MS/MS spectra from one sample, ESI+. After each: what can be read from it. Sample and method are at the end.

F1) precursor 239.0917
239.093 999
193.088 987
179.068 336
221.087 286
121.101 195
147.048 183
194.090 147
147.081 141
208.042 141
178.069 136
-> Fragments with one fitting formula: 121.101 C9H13+. Eluted at 202 s.

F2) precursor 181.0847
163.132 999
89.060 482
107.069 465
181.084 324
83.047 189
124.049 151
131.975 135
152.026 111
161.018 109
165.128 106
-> Fragments with one fitting formula: 89.060 C4H9O2+. Commonly read as 89.060 (polyethylene glycol unit), though other structures fit. Eluted at 203 s.

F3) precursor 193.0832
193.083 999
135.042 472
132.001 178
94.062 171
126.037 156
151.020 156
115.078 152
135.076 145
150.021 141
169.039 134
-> Composition C9H14NaO3+; not identified further. Another ion of the same compound would help confirm this. Eluted at 205 s.

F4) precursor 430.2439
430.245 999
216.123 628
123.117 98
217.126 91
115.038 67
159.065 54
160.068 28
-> Candidate ion formulas, none certain: C21H36NO8+ 0.28. Fragments with one fitting formula: 159.065 C7H11O4+, 115.038 C5H7O3+. Eluted at 207 s.

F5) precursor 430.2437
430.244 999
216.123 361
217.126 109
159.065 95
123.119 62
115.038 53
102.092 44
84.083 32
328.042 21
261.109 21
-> Composition C21H36NO8+; not identified further. This scan alone may not settle the call. Eluted at 208 s.

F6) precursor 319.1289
283.107 999 C16H15N2O3+ (loss of 2 H2O)
301.117 540 C16H17N2O4+ (loss of H2O)
241.096 414 C14H13N2O2+ (loss of C2H6O3)
256.099 373
302.104 297
284.109 216
226.073 147 C13H10N2O2+•
212.093 146
246.136 127 C14H18N2O2+•
255.115 125
-> C16H19N2O5+; most likely C16H18N2O5 as [M+H]+. No structure assigned. This scan alone may not settle the call. Eluted at 208 s.
Candidates for C16H18N2O5 [M+H]+, with the chance of each: C=CC1=C(C)C(=O)NC1(O)C=C1NC(=O)C(CCC(=O)O)=C1C (17%) | C=CC1=C(C)C(=O)NC1=CC1(O)NC(=O)C(CCC(=O)O)=C1C (7%) | C=CC1=C(C)C(O)(C=C2NC(=O)C(CCC(=O)O)=C2C)NC1=O (5%) | not listed (71%)

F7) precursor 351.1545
205.096 999 C11H13N2O2+ (loss of C6H10O4)
351.154 881 C17H23N2O6+ (precursor)
207.111 639
164.091 557 C6H14NO4+ (loss of C11H9NO2)
148.073 463
163.087 232 C9H11N2O+ (loss of C8H12O5)
333.128 194
249.103 190
177.101 187 C10H13N2O+ (loss of C7H10O5)
190.086 173 C11H12NO2+ (loss of C6H11NO4)
-> Ion formula probably C17H23N2O6+. This scan alone may not settle the call. Eluted at 208 s.

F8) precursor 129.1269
111.117 999 C8H15+ (loss of H2O)
129.127 702 C8H17O+ (precursor)
85.100 124 C6H13+ (loss of C2H4O)
-> Ion formula probably C8H17O+. This spectrum alone may not be enough to confirm it. Eluted at 209 s.

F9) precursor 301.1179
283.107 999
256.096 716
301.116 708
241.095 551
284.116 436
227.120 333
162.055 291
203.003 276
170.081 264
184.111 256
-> Composition C16H17N2O4+; not identified further. Eluted at 209 s.

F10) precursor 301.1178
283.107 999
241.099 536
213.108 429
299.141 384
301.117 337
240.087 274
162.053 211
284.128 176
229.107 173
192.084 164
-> Ion formula probably C16H17N2O4+. Eluted at 210 s.

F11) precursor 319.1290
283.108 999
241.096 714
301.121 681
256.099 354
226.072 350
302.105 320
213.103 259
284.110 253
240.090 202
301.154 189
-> Composition C16H19N2O5+; not identified further. This scan alone may not settle the call. Eluted at 210 s.

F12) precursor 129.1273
111.116 999 C8H15+ (loss of H2O)
129.127 691 C8H17O+ (precursor)
85.100 138 C6H13+ (loss of C2H4O)
126.048 74
101.060 69
79.049 62
83.086 56 C6H11+ (loss of C2H6O)
85.030 54
108.036 54
110.910 52
-> Ion formula probably C8H17O+. Another ion of the same compound would help confirm this. Eluted at 212 s.

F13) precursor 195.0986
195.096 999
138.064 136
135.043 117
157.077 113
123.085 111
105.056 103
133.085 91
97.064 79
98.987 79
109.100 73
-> Fragments with one fitting formula: 133.085 C6H13O3+, 97.064 C6H9O+. Commonly read as 133.085 (polyethylene glycol unit), though other structures fit. Eluted at 212 s.

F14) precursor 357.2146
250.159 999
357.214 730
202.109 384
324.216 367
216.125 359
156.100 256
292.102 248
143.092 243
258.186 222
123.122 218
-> Not annotated. Eluted at 214 s.

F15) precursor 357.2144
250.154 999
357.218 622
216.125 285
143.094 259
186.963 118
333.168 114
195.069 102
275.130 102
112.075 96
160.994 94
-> Fragments with one fitting formula: 112.075 C6H10NO+. Eluted at 214 s.

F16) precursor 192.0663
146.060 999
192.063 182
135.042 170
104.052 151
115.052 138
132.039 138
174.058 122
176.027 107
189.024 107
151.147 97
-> Neutral losses: CH2O2 to 146.060. Eluted at 216 s.

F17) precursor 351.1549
205.097 999 C11H13N2O2+ (loss of C6H10O4)
207.113 511 C11H15N2O2+ (loss of C6H8O4)
351.158 475
206.107 362
146.102 150
162.095 139
190.085 123
192.962 121
154.131 115
231.063 110
-> C17H23N2O6+; most likely C17H22N2O6 as [M+H]+. No structure assigned. Eluted at 217 s.

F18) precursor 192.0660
146.059 999 C9H8NO+ (loss of CH2O2)
174.051 376
94.065 281 C6H8N+ (loss of C4H2O3)
150.054 276 C8H8NO2+ (loss of C2H2O)
192.066 272 C10H10NO3+ (precursor)
99.007 251 C4H3O3+ (loss of C6H7N)
132.044 129 C8H6NO+ (loss of C2H4O2)
133.016 80
161.060 75
175.030 75
-> C10H10NO3+; most likely C10H9NO3 as [M+H]+. No structure assigned. Eluted at 217 s.

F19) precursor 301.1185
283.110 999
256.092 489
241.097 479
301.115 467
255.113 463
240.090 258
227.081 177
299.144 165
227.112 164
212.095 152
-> Ion formula probably C16H17N2O4+. Eluted at 219 s.

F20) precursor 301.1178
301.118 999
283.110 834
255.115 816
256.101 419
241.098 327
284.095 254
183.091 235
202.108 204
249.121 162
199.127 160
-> Composition C16H17N2O4+; not identified further. Eluted at 220 s.

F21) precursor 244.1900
198.185 999 C12H24NO+ (loss of CH2O2)
244.192 486 C13H26NO3+ (precursor)
199.192 352
156.140 176
183.141 89
116.155 67
136.990 63
113.963 58
211.136 58
204.976 50
-> Ion formula probably C13H26NO3+. Eluted at 220 s.

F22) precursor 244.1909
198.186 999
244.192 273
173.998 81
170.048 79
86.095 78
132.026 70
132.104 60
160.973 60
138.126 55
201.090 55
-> Composition C13H26NO3+; not identified further. Eluted at 222 s.

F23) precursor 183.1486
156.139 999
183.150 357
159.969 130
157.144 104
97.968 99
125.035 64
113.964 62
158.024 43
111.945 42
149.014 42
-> Composition C10H19N2O+; not identified further. This scan alone may not settle the call. Eluted at 224 s.

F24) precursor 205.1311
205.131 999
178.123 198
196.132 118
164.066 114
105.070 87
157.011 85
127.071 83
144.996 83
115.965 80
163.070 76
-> Composition C10H18N2NaO+; not identified further. This scan alone may not settle the call. Eluted at 224 s.

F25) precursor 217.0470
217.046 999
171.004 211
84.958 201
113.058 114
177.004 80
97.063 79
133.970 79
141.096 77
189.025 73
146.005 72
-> Ion formula probably C10H10NaO4+. Another ion of the same compound would help confirm this. Eluted at 225 s.

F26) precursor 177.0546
149.023 999 C8H5O3+ (loss of C2H4)
139.014 103
150.028 103
121.028 61 C7H5O2+ (loss of C3H4O)
177.057 46
-> Ion formula probably C10H9O3+. Possibly formed in the source. Eluted at 226 s.

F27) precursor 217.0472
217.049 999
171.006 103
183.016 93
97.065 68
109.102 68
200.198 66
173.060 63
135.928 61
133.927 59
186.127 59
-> Neutral losses: C2H6O to 171.006. Fragments with one fitting formula: 97.065 C6H9O+. Eluted at 226 s.

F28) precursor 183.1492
156.138 999 C9H18NO+ (loss of HCN)
183.149 418 C10H19N2O+ (precursor)
157.139 101
159.970 59
141.960 53
97.968 41
-> C10H19N2O+; most likely C10H18N2O as [M+H]+. No structure assigned. This scan alone may not settle the call. Eluted at 227 s.

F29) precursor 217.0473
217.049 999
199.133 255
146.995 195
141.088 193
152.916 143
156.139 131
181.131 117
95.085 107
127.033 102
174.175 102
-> Not annotated. Eluted at 228 s.

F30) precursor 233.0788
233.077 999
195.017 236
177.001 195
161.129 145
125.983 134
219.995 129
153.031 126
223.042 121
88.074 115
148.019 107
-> Ion formula probably C11H14NaO4+. Another ion of the same compound would help confirm this. Eluted at 229 s.

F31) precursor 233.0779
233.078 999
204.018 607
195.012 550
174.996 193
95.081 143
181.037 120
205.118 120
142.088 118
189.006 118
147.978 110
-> Ion formula probably C11H14NaO4+. Another ion of the same compound would help confirm this. Much of the strong signal is not assigned to this ion. Eluted at 230 s.

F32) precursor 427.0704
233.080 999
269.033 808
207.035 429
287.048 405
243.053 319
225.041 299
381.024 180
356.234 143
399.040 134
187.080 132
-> Unassigned. Eluted at 231 s.

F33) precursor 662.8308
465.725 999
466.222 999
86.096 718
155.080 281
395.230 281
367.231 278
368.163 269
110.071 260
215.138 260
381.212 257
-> Fragments with one fitting formula: 110.071 C5H8N3+, 86.096 C5H12N+. Commonly read as 110.071 (histidine immonium), 86.096 (leucine or isoleucine immonium), though other structures fit. Eluted at 232 s.

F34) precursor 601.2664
255.112 999 C15H15N2O2+
601.267 884 C33H37N4O7+ (precursor)
301.121 500 C21H17O2+
285.123 275 C16H17N2O3+
301.158 186 C22H21O+
299.146 173 C13H21N3O5+•
225.101 159 C14H13N2O+
227.117 135 C14H15N2O+
302.123 109
256.121 100 C15H16N2O2+•
-> Ion formula probably C33H37N4O7+. This scan alone may not settle the call. Eluted at 235 s.

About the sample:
Source: Homo sapiens
Mass spectrometer: maXis 4G
Preparation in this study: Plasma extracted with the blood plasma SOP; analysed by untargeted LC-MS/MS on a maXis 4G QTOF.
Material: blood plasma
Clinical group: healthy
Title: Nobel twin study blood plasma
Repository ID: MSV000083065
